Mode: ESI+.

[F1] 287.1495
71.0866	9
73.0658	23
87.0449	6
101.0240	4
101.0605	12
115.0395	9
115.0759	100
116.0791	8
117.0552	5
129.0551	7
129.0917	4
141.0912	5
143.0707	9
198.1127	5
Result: Tentative composition C14H23O6+. A better scan would help confirm this. Estimated probability 0.64. Retention time: 7.1 min.
Assigned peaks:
  71.0866 C5H11+
  73.0658 C4H9O+
  87.0449 C4H7O2+
  101.0240 C4H5O3+
  101.0605 C5H9O2+
  115.0395 C5H7O3+
  115.0759 C6H11O2+
  117.0552 C5H9O3+
  129.0551 C6H9O3+
  129.0917 C7H13O2+
  141.0912 C8H13O2+

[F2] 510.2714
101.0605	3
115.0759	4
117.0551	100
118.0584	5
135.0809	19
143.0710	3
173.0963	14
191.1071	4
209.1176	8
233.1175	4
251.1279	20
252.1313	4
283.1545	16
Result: Tentative composition C26H40NO9+. A better scan would help confirm this. Estimated probability 0.60. Retention time: 7.1 min.
Assigned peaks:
  117.0551 C5H9O3+
  135.0809 C9H11O+
  173.0963 C12H13O+
  191.1071 C12H15O2+
  209.1176 C12H17O3+
  251.1279 C14H19O4+
  283.1545 C15H23O5+

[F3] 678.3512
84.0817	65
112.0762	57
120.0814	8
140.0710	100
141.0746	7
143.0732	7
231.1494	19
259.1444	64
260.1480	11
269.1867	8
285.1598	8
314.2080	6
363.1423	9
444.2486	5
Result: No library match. No formula scored well. Low-mass fragments fit 120.0814 C8H10N+, 112.0762 C6H10NO+, 84.0817 C5H10N+. Retention time: 7.2 min.

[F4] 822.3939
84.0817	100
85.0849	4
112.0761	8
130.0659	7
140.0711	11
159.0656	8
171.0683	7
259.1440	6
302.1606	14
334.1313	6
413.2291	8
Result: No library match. No formula scored well. Low-mass fragments fit 130.0659 C9H8N+, 84.0817 C5H10N+. Retention time: 7.1 min.

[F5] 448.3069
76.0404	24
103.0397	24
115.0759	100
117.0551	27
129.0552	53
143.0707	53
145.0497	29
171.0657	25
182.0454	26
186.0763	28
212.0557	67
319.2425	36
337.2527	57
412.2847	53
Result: Tentatively glycocholic acid, CC(CCC(=O)NCC(=O)O)C1CCC2C3C(O)CC4CC(O)CCC4(C)C3CC(O)C12C or a related isomer (C26H43NO6, [M+H-H2O]+). Class: Steroids and steroid derivatives. Estimated probability 0.57. Retention time: 7.1 min.
Assigned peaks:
  76.0404 C2H6NO2+
  103.0397 C4H7O3+
  115.0759 C6H11O2+
  117.0551 C5H9O3+
  129.0552 C6H9O3+
  145.0497 C6H9O4+
  171.0657 C8H11O4+
  182.0454 C8H8NO4+
  186.0763 C8H12NO4+
  212.0557 C9H10NO5+
  319.2425 C24H31+
  337.2527 C24H33O+
  412.2847 C26H38NO3+ loss of 2 H2O

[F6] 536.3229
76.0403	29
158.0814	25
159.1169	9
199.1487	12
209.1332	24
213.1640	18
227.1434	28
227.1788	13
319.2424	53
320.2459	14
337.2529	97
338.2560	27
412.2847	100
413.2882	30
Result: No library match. No formula scored well. Low-mass fragments fit 159.1169 C12H15+, 76.0403 C2H6NO2+. Retention time: 7.2 min.

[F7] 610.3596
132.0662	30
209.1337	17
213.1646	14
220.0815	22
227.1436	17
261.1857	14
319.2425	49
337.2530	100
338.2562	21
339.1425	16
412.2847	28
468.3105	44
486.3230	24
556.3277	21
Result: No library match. No formula scored well. Low-mass fragments fit 132.0662 C5H10NO3+. Retention time: 7.2 min.

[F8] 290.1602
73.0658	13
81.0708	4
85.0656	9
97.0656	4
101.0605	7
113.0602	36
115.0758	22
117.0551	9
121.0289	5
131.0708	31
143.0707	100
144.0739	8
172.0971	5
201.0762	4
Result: Likely formula C13H20O6 ([M+NH4]+, ion C13H24NO6+). Estimated probability 0.79. Retention time: 7.2 min.
Assigned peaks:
  73.0658 C4H9O+
  81.0708 C6H9+
  85.0656 C5H9O+
  97.0656 C6H9O+
  101.0605 C5H9O2+
  113.0602 C6H9O2+
  115.0758 C6H11O2+
  117.0551 C5H9O3+
  121.0289 C7H5O2+
  131.0708 C6H11O3+
  172.0971 C8H14NO3+
  201.0762 C9H13O5+ loss of C4H11NO

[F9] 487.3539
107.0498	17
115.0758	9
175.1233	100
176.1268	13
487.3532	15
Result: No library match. Tentative formulas, best first: C29H47N2O4+ 0.46. Low-mass fragments fit 107.0498 C7H7O+. Retention time: 7.2 min.

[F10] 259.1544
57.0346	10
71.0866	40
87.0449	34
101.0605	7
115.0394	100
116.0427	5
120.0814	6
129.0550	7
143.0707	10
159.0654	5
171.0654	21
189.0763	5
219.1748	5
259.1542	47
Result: Likely formula C13H22O5 ([M+H]+, ion C13H23O5+). A better scan would help confirm this. Estimated probability 0.78. Retention time: 7.2 min.
Assigned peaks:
  57.0346 C3H5O+
  71.0866 C5H11+
  87.0449 C4H7O2+
  101.0605 C5H9O2+
  115.0394 C5H7O3+
  129.0550 C6H9O3+
  159.0654 C7H11O4+
  171.0654 C8H11O4+ loss of C5H12O
  189.0763 C8H13O5+ loss of C5H10
  259.1542 C13H23O5+ precursor

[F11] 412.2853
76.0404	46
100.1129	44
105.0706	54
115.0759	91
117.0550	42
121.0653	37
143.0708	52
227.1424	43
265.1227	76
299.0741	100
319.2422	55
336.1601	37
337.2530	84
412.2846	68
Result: The ion is C26H38NO3+. May be an in-source fragment. Estimated probability 0.97. Retention time: 7.1 min.
Assigned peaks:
  76.0404 C2H6NO2+
  100.1129 C6H14N+
  105.0706 C8H9+
  115.0759 C6H11O2+
  117.0550 C5H9O3+
  121.0653 C8H9O+
  319.2422 C24H31+ loss of C2H7NO3
  337.2530 C24H33O+ loss of C2H5NO2
  412.2846 C26H38NO3+ precursor

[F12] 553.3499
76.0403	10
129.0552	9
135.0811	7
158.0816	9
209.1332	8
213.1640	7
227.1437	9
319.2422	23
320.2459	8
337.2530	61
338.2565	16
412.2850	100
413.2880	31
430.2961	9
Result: Tentative composition C29H49N2O8+. Retention time: 7.1 min.

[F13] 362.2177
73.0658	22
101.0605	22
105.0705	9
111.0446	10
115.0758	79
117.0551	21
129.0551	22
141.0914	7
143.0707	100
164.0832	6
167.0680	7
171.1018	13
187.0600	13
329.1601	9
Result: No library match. Tentative formulas, best first: C17H32NO7+ 0.76. Under C17H32NO7+: fragment formulas: 187.0600 C8H11O5+, 171.1018 C9H15O3+, 141.0914 C8H13O2+, 129.0551 C6H9O3+, 117.0551 C5H9O3+, 115.0758 C6H11O2+, 111.0446 C6H7O2+, 105.0705 C8H9+, 101.0605 C5H9O2+, 73.0658 C4H9O+. Retention time: 7.2 min.

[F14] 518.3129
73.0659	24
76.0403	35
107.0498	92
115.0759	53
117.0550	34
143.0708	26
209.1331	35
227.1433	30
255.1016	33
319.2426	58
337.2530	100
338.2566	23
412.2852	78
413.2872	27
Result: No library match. Tentative formulas, best first: C29H44NO7+ 0.16. Low-mass fragments fit 117.0550 C5H9O3+, 115.0759 C6H11O2+, 107.0498 C7H7O+, 76.0403 C2H6NO2+, 73.0659 C4H9O+. Retention time: 7.1 min.

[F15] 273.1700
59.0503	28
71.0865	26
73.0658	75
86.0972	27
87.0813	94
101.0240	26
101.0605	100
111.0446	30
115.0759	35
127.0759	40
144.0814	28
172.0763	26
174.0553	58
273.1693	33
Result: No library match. No formula scored well. Low-mass fragments fit 144.0814 C10H10N+, 115.0759 C6H11O2+, 111.0446 C6H7O2+, 101.0605 C5H9O2+, 101.0240 C4H5O3+, 87.0813 C5H11O+, 86.0972 C5H12N+, 73.0658 C4H9O+, 71.0865 C5H11+, 59.0503 C3H7O+. Retention time: 7.2 min.

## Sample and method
Species: Fusarium fujikuroi
Instrument: Q Exactive
Study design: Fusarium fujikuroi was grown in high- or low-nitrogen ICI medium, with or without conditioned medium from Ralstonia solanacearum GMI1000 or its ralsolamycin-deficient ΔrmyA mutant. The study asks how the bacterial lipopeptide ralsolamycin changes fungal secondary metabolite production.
This injection: medium: high-nitrogen ICI medium (60 mM NH4NO3); material: culture extract; treatment: unconditioned medium control
Study: Fusarium
Accession: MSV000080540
